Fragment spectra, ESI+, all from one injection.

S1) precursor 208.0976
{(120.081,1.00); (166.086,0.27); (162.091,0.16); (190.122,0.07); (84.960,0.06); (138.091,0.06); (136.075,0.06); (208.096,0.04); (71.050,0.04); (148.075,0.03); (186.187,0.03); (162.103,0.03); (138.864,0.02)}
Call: [M+H]+ of C11H13NO3; probably N-acetylphenylalanine, CC(=O)NC(Cc1ccccc1)C(=O)O or a near isomer. Likely class: Carboxylic acids and derivatives. Observed at 2082 s.
Annotated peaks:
- 120.081 = C8H10N+ (loss of C3H4O3)
- 136.075 = C8H10NO+ (loss of C3H4O2)
- 138.091 = C8H12NO+ (loss of C3H2O2)
- 162.091 = C10H12NO+ (loss of CH2O2)
- 166.086 = C9H12NO2+ (loss of C2H2O)
- 208.096 = C11H14NO3+ precursor
Ranked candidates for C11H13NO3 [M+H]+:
- 0.46 N-acetylphenylalanine, CC(=O)NC(Cc1ccccc1)C(=O)O
- 0.54 not listed

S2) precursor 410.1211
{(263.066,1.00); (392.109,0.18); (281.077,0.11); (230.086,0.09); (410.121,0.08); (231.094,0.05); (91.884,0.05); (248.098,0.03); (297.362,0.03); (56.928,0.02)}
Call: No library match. Ranked ion formulas (unconfirmed): C18H24N3O4S2+ (score 0.20, explains 82%). Neutral losses: H2O to 392.109, C5H7NO3 to 281.077. Observed at 2077 s.

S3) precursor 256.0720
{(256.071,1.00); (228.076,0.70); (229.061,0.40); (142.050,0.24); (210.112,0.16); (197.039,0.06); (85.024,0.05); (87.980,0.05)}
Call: Tentative composition C13H10N3O3+. Observed at 2084 s.
Annotated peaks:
- 228.076 = C12H10N3O2+ (loss of CO)
- 229.061 = C12H9N2O3+ (loss of HCN)
- 256.071 = C13H10N3O3+ precursor

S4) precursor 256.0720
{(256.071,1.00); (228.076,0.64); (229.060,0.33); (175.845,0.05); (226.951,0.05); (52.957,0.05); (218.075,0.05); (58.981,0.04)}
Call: Likely formula C13H9N3O3 ([M+H]+, ion C13H10N3O3+). Observed at 2076 s.
Annotated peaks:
- 228.076 = C12H10N3O2+ (loss of CO)
- 229.060 = C12H9N2O3+ (loss of HCN)
- 256.071 = C13H10N3O3+ precursor
Ranked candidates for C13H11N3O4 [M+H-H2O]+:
- 0.13 Pomalidomide, Nc1cccc2c1C(=O)N(C1CCC(O)=NC1=O)C2=O
- 0.87 not listed

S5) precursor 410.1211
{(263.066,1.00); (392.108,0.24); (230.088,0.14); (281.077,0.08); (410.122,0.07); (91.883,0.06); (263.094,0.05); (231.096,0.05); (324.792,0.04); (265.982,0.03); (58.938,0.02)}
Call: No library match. Ranked ion formulas (unconfirmed): C18H24N3O4S2+ (score 0.23, explains 83%); C20H19F3NO5+ (score 0.13, explains 83%). Neutral losses: H2O to 392.108. Observed at 2074 s.

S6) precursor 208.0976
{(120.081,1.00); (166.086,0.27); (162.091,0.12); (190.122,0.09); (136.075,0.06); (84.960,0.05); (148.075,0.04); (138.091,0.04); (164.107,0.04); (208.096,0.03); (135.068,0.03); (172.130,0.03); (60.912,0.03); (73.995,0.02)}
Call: [M+H]+ of C11H13NO3; probably N-acetylphenylalanine, CC(=O)NC(Cc1ccccc1)C(=O)O or a near isomer. Likely class: Carboxylic acids and derivatives. Observed at 2079 s.
Annotated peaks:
- 120.081 = C8H10N+ (loss of C3H4O3)
- 136.075 = C8H10NO+ (loss of C3H4O2)
- 138.091 = C8H12NO+ (loss of C3H2O2)
- 148.075 = C9H10NO+ (loss of C2H4O2)
- 162.091 = C10H12NO+ (loss of CH2O2)
- 166.086 = C9H12NO2+ (loss of C2H2O)
- 208.096 = C11H14NO3+ precursor
Ranked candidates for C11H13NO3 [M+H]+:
- 0.46 N-acetylphenylalanine, CC(=O)NC(Cc1ccccc1)C(=O)O
- 0.54 not listed

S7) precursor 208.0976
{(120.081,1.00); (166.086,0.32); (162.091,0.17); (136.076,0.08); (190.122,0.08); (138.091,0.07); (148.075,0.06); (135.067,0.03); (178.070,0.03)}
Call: [M+H]+ of C11H13NO3; probably N-acetylphenylalanine, CC(=O)NC(Cc1ccccc1)C(=O)O or a near isomer. Likely class: Carboxylic acids and derivatives. Observed at 2084 s.
Annotated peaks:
- 120.081 = C8H10N+ (loss of C3H4O3)
- 136.076 = C8H10NO+ (loss of C3H4O2)
- 138.091 = C8H12NO+ (loss of C3H2O2)
- 148.075 = C9H10NO+ (loss of C2H4O2)
- 162.091 = C10H12NO+ (loss of CH2O2)
- 166.086 = C9H12NO2+ (loss of C2H2O)
Ranked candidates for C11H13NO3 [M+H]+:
- 0.46 N-acetylphenylalanine, CC(=O)NC(Cc1ccccc1)C(=O)O
- 0.54 not listed

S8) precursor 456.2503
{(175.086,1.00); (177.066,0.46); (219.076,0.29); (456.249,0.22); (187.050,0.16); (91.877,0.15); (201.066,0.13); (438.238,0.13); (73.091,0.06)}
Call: Tentative composition C25H34N3O5+. Observed at 2075 s.
Annotated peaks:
- 175.086 = C10H11N2O+
- 177.066 = C9H9N2O2+
- 187.050 = C10H7N2O2+
- 201.066 = C11H9N2O2+
- 219.076 = C11H11N2O3+
- 438.238 = C25H32N3O4+ (loss of H2O)
- 456.249 = C25H34N3O5+ precursor

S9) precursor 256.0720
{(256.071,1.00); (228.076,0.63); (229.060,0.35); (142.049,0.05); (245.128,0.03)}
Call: Likely formula C13H9N3O3 ([M+H]+, ion C13H10N3O3+). This scan alone may not settle the call. Observed at 2081 s.
Annotated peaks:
- 228.076 = C12H10N3O2+ (loss of CO)
- 229.060 = C12H9N2O3+ (loss of HCN)
- 256.071 = C13H10N3O3+ precursor
Ranked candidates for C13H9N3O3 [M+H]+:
- 0.44 1-carbamoyl-9H-pyrido[3,4-b]indole-3-carboxylic acid, NC(=O)c1nc(C(=O)O)cc2c1[nH]c1ccccc12
- 0.56 not listed

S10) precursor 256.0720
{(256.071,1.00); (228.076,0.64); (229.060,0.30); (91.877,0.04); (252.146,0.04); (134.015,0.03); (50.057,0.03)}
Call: Likely formula C13H9N3O3 ([M+H]+, ion C13H10N3O3+). This scan alone may not settle the call. Observed at 2078 s.
Annotated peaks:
- 228.076 = C12H10N3O2+ (loss of CO)
- 229.060 = C12H9N2O3+ (loss of HCN)
- 256.071 = C13H10N3O3+ precursor

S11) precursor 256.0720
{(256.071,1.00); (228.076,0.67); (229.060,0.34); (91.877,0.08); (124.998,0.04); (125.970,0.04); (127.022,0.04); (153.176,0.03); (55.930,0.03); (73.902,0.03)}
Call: Likely formula C13H9N3O3 ([M+H]+, ion C13H10N3O3+). This scan alone may not settle the call. Observed at 2077 s.
Annotated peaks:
- 124.998 = C4HN2O3+
- 228.076 = C12H10N3O2+ (loss of CO)
- 229.060 = C12H9N2O3+ (loss of HCN)
- 256.071 = C13H10N3O3+ precursor

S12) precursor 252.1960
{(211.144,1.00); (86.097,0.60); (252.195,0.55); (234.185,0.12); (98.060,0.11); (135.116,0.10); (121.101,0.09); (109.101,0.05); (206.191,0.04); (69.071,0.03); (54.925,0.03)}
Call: Tentative composition C15H26NO2+. Observed at 2085 s.

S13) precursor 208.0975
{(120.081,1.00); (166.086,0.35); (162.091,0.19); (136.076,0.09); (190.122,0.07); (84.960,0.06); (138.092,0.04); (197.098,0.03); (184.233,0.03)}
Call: [M+H]+ of C11H13NO3; probably N-acetylphenylalanine, CC(=O)NC(Cc1ccccc1)C(=O)O or a near isomer. Likely class: Carboxylic acids and derivatives. Observed at 2077 s.
Annotated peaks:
- 120.081 = C8H10N+ (loss of C3H4O3)
- 136.076 = C8H10NO+ (loss of C3H4O2)
- 162.091 = C10H12NO+ (loss of CH2O2)
- 166.086 = C9H12NO2+ (loss of C2H2O)
Ranked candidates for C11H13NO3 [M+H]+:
- 0.46 N-acetylphenylalanine, CC(=O)NC(Cc1ccccc1)C(=O)O
- 0.54 not listed

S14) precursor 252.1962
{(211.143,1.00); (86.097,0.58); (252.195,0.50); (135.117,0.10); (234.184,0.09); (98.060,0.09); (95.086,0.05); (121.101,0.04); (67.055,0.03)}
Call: Tentative composition C15H26NO2+. Observed at 2085 s.

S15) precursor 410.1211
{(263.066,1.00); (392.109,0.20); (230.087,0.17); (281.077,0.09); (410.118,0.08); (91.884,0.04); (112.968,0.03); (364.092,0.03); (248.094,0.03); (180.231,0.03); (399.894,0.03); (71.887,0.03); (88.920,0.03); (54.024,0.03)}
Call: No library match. Ranked ion formulas (unconfirmed): C18H24N3O4S2+ (score 0.25, explains 72%). Neutral losses: H2O to 392.109. Observed at 2075 s.

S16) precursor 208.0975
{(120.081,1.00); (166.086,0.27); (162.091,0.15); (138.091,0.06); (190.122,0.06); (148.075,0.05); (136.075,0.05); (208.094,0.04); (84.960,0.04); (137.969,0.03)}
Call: [M+H]+ of C11H13NO3; probably N-acetylphenylalanine, CC(=O)NC(Cc1ccccc1)C(=O)O or a near isomer. Likely class: Carboxylic acids and derivatives. Observed at 2080 s.
Annotated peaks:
- 120.081 = C8H10N+ (loss of C3H4O3)
- 136.075 = C8H10NO+ (loss of C3H4O2)
- 138.091 = C8H12NO+ (loss of C3H2O2)
- 148.075 = C9H10NO+ (loss of C2H4O2)
- 162.091 = C10H12NO+ (loss of CH2O2)
- 166.086 = C9H12NO2+ (loss of C2H2O)
- 208.094 = C11H14NO3+ precursor
Ranked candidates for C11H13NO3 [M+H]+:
- 0.46 N-acetylphenylalanine, CC(=O)NC(Cc1ccccc1)C(=O)O
- 0.54 not listed

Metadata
Organism or sample type: Streptomyces coelicolor
Mass spectrometer: Diones UltiMate 3000
Preparation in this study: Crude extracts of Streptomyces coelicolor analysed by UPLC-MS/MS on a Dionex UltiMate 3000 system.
Project: Streptomyces data August 2019
Keywords: Streptomyces
Accession: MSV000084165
